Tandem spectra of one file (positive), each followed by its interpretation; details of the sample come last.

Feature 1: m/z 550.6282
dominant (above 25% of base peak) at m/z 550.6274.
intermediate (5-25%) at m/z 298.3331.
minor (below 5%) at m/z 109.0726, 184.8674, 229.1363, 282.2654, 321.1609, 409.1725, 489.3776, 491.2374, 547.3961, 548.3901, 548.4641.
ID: Reads as inorganic or metal-containing ion. This scan alone may not settle the call. Estimated probability 0.55. RT = 419 s

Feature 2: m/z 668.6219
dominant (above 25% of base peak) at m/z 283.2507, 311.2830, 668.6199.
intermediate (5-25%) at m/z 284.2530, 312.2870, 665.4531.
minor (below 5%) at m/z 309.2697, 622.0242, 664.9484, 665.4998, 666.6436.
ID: Best ion formula, uncertain: C41H82NO5+. This scan alone may not settle the call. Estimated probability 0.69. RT = 396 s

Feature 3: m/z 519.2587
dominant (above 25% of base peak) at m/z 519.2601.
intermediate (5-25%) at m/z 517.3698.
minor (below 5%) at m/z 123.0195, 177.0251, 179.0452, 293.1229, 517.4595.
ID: Best ion formula, uncertain: C27H34F3N4O3+. This scan alone may not settle the call. RT = 456 s

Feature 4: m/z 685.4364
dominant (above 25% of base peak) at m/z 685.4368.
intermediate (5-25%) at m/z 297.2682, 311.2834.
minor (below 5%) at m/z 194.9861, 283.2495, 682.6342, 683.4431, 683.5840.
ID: Best ion formula, uncertain: C42H63NaO4P+. This scan alone may not settle the call. Estimated probability 0.75. RT = 401 s

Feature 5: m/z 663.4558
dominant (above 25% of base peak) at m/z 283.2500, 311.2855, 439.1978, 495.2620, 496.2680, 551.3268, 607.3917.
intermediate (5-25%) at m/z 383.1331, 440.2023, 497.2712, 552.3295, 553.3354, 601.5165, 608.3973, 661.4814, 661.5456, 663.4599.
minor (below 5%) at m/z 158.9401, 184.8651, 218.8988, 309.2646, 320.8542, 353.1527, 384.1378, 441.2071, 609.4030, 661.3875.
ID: Ion formula C42H64O4P+; adduct and structure open. This scan alone may not settle the call. RT = 423 s

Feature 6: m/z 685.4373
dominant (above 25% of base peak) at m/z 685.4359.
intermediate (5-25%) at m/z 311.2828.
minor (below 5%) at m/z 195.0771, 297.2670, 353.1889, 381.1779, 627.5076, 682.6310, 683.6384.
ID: Best ion formula, uncertain: C42H63NaO4P+. This scan alone may not settle the call. RT = 398 s

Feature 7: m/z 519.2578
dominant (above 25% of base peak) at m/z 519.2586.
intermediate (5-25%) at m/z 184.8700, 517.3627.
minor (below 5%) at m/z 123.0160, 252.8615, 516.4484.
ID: Best ion formula, uncertain: C27H34F3N4O3+. This scan alone may not settle the call. RT = 450 s

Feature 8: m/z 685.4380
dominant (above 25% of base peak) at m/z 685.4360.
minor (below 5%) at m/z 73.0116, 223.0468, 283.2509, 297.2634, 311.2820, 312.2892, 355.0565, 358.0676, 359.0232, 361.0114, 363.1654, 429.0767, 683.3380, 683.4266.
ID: Ion formula C42H63NaO4P+; adduct and structure open. Another ion of the same compound would help confirm this. RT = 415 s

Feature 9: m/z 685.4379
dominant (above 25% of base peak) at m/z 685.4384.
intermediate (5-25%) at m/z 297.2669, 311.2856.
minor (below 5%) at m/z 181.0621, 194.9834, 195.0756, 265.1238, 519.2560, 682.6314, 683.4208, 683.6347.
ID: Best ion formula, uncertain: C42H63NaO4P+. This scan alone may not settle the call. RT = 399 s

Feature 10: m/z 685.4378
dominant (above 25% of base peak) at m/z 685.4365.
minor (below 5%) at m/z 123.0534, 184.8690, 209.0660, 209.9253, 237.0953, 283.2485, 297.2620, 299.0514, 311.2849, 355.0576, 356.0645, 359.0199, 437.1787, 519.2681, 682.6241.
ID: Ion formula C42H63NaO4P+; adduct and structure open. Another ion of the same compound would help confirm this. RT = 416 s

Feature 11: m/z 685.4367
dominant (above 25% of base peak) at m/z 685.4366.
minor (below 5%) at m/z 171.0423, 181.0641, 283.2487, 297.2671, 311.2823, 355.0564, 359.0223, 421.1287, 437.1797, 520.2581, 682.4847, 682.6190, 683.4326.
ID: Ion formula C42H63NaO4P+; adduct and structure open. Another ion of the same compound would help confirm this. RT = 412 s

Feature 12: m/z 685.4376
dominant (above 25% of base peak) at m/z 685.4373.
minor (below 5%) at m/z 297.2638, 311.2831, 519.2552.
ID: Best ion formula, uncertain: C37H67O7P2+. This scan alone may not settle the call. RT = 431 s

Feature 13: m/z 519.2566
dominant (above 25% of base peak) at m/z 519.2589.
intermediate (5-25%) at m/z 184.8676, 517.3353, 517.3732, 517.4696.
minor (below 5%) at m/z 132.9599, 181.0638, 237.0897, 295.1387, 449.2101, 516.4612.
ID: Best ion formula, uncertain: C27H34F3N4O3+. This scan alone may not settle the call. RT = 459 s

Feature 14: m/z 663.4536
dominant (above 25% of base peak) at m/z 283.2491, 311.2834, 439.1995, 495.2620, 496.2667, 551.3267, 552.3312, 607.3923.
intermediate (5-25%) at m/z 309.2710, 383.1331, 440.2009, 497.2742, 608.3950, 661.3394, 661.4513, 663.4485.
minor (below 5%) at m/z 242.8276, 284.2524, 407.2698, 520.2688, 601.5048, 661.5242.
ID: Ion formula C42H64O4P+; adduct and structure open. This scan alone may not settle the call. RT = 421 s

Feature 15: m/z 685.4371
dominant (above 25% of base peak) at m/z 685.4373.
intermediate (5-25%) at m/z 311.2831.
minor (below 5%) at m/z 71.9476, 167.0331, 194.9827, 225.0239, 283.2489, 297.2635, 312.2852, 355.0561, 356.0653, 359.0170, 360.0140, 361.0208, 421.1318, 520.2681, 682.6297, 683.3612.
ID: Ion formula C42H63NaO4P+; adduct and structure open. Another ion of the same compound would help confirm this. RT = 413 s

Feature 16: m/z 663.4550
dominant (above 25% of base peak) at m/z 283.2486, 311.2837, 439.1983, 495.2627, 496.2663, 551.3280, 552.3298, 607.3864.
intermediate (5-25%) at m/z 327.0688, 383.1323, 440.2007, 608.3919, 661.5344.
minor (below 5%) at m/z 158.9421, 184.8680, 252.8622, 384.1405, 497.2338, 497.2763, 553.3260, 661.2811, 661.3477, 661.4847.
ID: Ion formula C42H64O4P+; adduct and structure open. This scan alone may not settle the call. RT = 427 s

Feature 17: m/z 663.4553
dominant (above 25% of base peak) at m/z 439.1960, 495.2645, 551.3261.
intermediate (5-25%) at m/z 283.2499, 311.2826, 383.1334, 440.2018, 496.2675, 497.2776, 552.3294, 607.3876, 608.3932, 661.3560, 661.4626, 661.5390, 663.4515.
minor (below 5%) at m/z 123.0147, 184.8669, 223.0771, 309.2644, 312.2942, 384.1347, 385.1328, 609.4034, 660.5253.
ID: Ion formula C42H64O4P+; adduct and structure open. This scan alone may not settle the call. RT = 425 s

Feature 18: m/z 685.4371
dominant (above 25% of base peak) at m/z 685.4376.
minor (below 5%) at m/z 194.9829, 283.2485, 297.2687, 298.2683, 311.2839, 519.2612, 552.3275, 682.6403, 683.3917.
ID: Ion formula C42H63NaO4P+; adduct and structure open. Another ion of the same compound would help confirm this. RT = 418 s

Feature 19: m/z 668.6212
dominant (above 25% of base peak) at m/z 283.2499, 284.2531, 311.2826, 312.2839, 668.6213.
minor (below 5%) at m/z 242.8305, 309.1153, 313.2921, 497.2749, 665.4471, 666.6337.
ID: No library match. Formula candidates: C41H82NO5+ (score 0.48, explains 51%). RT = 401 s

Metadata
Sample origin: Staphylococcus sp.
Mass spectrometer: impact HD
Preparation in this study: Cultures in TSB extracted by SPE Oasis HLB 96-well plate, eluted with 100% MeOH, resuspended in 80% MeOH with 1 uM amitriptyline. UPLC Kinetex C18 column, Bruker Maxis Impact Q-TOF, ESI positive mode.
Extract: SPE HLB, 100% MeOH elution
Setting: human skin isolate
Medium: TSB
Material: culture extract of skin isolate
Data set: Human Skin Microbiome Isolates
Accession: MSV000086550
